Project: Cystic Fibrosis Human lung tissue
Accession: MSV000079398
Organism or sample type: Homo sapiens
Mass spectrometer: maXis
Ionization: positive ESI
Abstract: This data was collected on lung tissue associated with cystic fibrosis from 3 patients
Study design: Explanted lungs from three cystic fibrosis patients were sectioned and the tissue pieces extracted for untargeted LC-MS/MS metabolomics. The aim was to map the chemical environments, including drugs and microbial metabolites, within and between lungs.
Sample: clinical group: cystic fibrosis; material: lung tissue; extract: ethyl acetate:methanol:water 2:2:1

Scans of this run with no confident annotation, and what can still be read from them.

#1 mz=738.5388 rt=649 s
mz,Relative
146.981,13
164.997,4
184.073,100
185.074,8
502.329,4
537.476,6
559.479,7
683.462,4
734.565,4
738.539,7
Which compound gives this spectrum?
Best ion formula, uncertain: C40H78NNaO7P+. Class: Glycerophospholipids. Another ion of the same compound would help confirm this. (p = 0.77)

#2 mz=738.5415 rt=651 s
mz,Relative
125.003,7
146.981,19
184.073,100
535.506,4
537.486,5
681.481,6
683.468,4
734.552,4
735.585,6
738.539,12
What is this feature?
Best ion formula, uncertain: C40H78NNaO7P+. Class: Glycerophospholipids. Another ion of the same compound would help confirm this. (p = 0.79).
Assigned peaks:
  681.481 C37H71NaO7P+ (C3H7N lost)
  738.539 C40H78NNaO7P+ (precursor)

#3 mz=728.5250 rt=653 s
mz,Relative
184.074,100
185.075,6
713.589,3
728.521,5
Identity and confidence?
Likely formula C40H74NO8P ([M+H]+, ion C40H75NO8P+). Class: Glycerophospholipids. (p = 0.73)
